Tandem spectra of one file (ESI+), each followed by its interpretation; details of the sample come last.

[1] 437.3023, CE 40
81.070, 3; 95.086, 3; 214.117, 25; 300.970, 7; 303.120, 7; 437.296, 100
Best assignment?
Ion formula C27H42NaO3+; adduct and structure open. This ion alone may not settle the call. The spectrum may be mixed. Retention 8.1 min.

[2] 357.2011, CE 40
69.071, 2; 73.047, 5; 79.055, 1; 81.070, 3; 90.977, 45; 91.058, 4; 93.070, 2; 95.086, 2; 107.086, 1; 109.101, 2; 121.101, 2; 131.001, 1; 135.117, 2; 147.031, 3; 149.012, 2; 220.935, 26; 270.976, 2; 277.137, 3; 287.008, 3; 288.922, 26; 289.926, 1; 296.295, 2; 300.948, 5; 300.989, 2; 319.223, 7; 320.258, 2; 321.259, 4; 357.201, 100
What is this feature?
Fragments with one fitting formula: 109.101 C8H13+, 81.070 C6H9+. The spectrum may be mixed. Retention 8.1 min.

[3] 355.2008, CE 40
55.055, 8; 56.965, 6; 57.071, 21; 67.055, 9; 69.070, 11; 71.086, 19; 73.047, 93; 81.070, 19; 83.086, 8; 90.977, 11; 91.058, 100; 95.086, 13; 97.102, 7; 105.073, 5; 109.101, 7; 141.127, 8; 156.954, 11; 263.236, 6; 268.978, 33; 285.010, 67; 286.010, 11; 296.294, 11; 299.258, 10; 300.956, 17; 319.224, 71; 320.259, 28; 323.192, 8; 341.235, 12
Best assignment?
Fragments with one fitting formula: 109.101 C8H13+, 97.102 C7H13+, 95.086 C7H11+, 83.086 C6H11+, 81.070 C6H9+, 71.086 C5H11+, 69.070 C5H9+, 67.055 C5H7+, 57.071 C4H9+, 55.055 C4H7+. The spectrum may be mixed. Retention 8.1 min.

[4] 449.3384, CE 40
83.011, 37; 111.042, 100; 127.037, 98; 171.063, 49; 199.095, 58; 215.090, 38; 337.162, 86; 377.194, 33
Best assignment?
Ion formula C29H46NaO2+; adduct and structure open. This ion alone may not settle the call. The spectrum may be mixed. Retention 8.1 min.

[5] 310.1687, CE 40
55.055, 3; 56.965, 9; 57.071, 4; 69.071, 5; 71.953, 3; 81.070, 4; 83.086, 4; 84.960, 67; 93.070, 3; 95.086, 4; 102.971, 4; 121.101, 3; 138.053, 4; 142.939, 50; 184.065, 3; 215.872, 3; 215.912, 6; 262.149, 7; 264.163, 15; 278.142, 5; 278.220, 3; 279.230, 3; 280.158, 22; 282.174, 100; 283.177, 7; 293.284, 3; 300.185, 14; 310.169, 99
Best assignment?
Precursor loses CO to 282.174. The spectrum may be mixed. Retention 8.1 min.

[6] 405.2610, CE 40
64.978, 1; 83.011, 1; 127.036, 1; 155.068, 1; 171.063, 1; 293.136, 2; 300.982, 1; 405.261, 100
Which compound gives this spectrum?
Tentatively Triton X-45(n=4), CC(C)(C)CC(C)(C)c1ccc(OCCOCCOCCOCCO)cc1 (C22H38O5, [M+Na]+). (p = 0.56). Retention 8.1 min.
Structure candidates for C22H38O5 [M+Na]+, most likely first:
- Triton X-45(n=4), CC(C)(C)CC(C)(C)c1ccc(OCCOCCOCCOCCO)cc1, p=56%
- something else, p=44%
Peak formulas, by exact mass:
- m/z 405.261 C22H38NaO5+ precursor
- m/z 293.136 C14H22NaO5+
- m/z 171.063 C6H12NaO4+
- m/z 155.068 C6H12NaO3+
- m/z 127.036 C4H8NaO3+
- m/z 83.011 C2H4NaO2+

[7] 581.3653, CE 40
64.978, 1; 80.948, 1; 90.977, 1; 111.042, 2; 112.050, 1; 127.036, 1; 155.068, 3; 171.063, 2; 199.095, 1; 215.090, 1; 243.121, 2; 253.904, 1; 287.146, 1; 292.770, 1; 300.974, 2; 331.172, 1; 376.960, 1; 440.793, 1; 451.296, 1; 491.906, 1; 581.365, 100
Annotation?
Tentatively Anapoe-X-114, CC(C)(C)CC(C)(C)c1ccc(OCCOCCOCCOCCOCCOCCOCCOCCO)cc1 (C30H54O9, [M+Na]+). Class: Benzene and substituted derivatives. (p = 0.58). Retention 8.1 min.
Structure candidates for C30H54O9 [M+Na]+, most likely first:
- Anapoe-X-114, CC(C)(C)CC(C)(C)c1ccc(OCCOCCOCCOCCOCCOCCOCCOCCO)cc1, p=58%
- CCCCCCCCc1ccc(OCCOCCOCCOCCOCCOCCOCCOCCO)cc1, p=5%
- something else, p=37%
Peak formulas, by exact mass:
- m/z 581.365 C30H54NaO9+ precursor
- m/z 287.146 C12H24NaO6+
- m/z 243.121 C10H20NaO5+
- m/z 215.090 C8H16NaO5+
- m/z 199.095 C8H16NaO4+
- m/z 171.063 C6H12NaO4+
- m/z 155.068 C6H12NaO3+
- m/z 127.036 C4H8NaO3+
- m/z 111.042 C4H8NaO2+

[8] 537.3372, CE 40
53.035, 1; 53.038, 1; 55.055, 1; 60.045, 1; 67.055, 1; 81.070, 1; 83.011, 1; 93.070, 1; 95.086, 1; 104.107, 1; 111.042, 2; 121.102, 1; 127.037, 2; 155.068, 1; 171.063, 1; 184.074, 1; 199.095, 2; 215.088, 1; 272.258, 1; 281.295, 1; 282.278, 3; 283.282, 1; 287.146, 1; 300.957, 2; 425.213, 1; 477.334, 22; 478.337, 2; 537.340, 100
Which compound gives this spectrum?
Tentative composition C28H50NaO8+. This scan alone may not settle the call. Retention 8.1 min.

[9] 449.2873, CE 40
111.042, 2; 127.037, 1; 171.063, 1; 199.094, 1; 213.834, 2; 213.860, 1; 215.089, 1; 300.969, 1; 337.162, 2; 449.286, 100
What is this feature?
Ion formula C24H42NaO6+; adduct and structure open. (p = 0.98). Retention 8.1 min.
Peak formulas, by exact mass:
- m/z 449.286 C24H42NaO6+ precursor
- m/z 337.162 C16H26NaO6+
- m/z 215.089 C8H16NaO5+
- m/z 199.094 C8H16NaO4+
- m/z 171.063 C6H12NaO4+
- m/z 127.037 C4H8NaO3+
- m/z 111.042 C4H8NaO2+

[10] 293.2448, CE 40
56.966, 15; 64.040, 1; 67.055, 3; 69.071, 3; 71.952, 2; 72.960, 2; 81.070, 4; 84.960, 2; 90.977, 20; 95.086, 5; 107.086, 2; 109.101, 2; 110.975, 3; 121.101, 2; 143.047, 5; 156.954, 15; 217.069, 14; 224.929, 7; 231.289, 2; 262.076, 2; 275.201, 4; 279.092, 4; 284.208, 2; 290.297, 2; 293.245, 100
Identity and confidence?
Fragments with one fitting formula: 81.070 C6H9+, 69.071 C5H9+, 67.055 C5H7+. The spectrum may be mixed. Retention 8.1 min.

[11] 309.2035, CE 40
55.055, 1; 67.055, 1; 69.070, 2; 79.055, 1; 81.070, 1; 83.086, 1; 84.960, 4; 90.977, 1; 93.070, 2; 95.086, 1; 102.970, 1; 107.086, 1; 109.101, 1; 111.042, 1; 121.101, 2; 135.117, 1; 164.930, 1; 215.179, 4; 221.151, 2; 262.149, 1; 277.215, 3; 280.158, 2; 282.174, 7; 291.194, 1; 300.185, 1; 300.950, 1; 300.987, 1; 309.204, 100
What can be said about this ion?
C16H30NaO4+; most likely C16H30O4 as [M+Na]+. No structure assigned. (p = 0.75). Retention 8.1 min.
Peak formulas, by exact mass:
- m/z 309.204 C16H30NaO4+ precursor
- m/z 291.194 C16H28NaO3+ (H2O lost)
- m/z 221.151 C12H22NaO2+ (C4H8O2 lost)
- m/z 215.179 C16H23+ (H7NaO4 lost)
- m/z 135.117 C10H15+
- m/z 121.101 C9H13+
- m/z 111.042 C4H8NaO2+
- m/z 109.101 C8H13+
- m/z 107.086 C8H11+
- m/z 95.086 C7H11+
- m/z 93.070 C7H9+
- m/z 83.086 C6H11+
- m/z 81.070 C6H9+
- m/z 79.055 C6H7+
- m/z 69.070 C5H9+
- m/z 67.055 C5H7+
- m/z 55.055 C4H7+

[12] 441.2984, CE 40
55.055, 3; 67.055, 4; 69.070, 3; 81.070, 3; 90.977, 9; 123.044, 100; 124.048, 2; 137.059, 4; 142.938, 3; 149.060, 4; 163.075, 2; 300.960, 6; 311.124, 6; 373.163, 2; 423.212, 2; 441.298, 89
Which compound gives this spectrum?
Fragments with one fitting formula: 123.044 C7H7O2+. Candidate ion formulas, none certain: C28H41O4+ (64% of fragment height). Retention 8.1 min.

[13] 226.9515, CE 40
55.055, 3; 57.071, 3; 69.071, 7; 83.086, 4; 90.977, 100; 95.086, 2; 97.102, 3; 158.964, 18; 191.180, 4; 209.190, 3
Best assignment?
Reads as salt cluster ion (C3H3O6Na4+). (p = 0.97) The spectrum may be mixed. Retention 8.1 min.

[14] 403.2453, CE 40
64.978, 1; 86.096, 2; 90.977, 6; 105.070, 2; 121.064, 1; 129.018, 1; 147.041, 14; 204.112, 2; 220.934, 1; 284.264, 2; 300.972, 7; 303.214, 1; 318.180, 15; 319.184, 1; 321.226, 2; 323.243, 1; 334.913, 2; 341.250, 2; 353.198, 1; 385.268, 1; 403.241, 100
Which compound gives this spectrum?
Fragments with one fitting formula: 105.070 C8H9+, 86.096 C5H12N+. Retention 8.1 min.

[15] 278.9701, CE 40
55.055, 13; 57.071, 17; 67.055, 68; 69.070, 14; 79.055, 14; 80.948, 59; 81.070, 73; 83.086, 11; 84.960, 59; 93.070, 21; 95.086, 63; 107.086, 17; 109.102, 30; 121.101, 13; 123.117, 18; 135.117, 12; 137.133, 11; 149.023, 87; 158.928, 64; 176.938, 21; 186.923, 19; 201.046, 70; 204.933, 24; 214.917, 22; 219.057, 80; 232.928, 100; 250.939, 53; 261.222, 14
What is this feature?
Precursor loses C2H4 to 250.939, C2H6O to 232.928. Fragments with one fitting formula: 69.070 C5H9+, 67.055 C5H7+, 57.071 C4H9+, 55.055 C4H7+. The spectrum may be mixed. Retention 8.1 min.

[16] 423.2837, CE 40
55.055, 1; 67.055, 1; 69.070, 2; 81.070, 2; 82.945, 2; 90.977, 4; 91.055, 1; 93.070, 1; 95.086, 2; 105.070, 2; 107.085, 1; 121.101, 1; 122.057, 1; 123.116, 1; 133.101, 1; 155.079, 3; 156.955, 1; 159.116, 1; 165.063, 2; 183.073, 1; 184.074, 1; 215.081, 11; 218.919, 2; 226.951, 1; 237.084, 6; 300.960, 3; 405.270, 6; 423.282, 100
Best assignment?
Fragments with one fitting formula: 133.101 C10H13+, 121.101 C9H13+, 107.085 C8H11+, 105.070 C8H9+, 95.086 C7H11+, 93.070 C7H9+, 91.055 C7H7+, 81.070 C6H9+, 69.070 C5H9+, 67.055 C5H7+. Retention 8.1 min.

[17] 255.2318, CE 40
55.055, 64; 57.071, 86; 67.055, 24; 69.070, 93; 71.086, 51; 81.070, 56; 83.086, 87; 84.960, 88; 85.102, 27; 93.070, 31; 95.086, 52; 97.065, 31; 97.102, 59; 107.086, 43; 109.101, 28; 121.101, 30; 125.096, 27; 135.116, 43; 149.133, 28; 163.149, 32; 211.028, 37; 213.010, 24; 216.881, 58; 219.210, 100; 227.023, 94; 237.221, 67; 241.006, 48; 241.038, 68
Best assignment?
Ion formula C16H31O2+; adduct and structure open. (p = 1.00). Retention 8.1 min.
Peak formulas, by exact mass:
- m/z 135.116 C10H15+
- m/z 125.096 C8H13O+
- m/z 121.101 C9H13+
- m/z 109.101 C8H13+
- m/z 107.086 C8H11+
- m/z 97.102 C7H13+
- m/z 97.065 C6H9O+
- m/z 95.086 C7H11+
- m/z 93.070 C7H9+
- m/z 85.102 C6H13+
- m/z 83.086 C6H11+
- m/z 81.070 C6H9+
- m/z 71.086 C5H11+
- m/z 69.070 C5H9+
- m/z 67.055 C5H7+
- m/z 57.071 C4H9+
- m/z 55.055 C4H7+

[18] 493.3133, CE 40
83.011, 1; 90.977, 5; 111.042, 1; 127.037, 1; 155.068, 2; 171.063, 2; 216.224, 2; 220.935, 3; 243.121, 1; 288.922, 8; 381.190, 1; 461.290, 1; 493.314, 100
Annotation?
Tentative composition C26H46NaO7+. Retention 8.1 min.

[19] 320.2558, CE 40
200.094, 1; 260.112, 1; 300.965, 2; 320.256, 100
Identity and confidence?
Ion formula C18H35NNaO2+; adduct and structure open. This ion alone may not settle the call. Retention 8.1 min.

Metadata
Organism: Triticum aestivum
Mass spectrometer: Thermo Q Exactive HF-X Orbitrap
Sample: method: positive polarity, C18; strain: Zhoumai 22; material: grain; extract: 80% methanol; cultivar: ZM22; chromatography: Reversed phase; Thermo Hypersil GOLD C18 (100 x 2.1mm, 1.9um)
Project: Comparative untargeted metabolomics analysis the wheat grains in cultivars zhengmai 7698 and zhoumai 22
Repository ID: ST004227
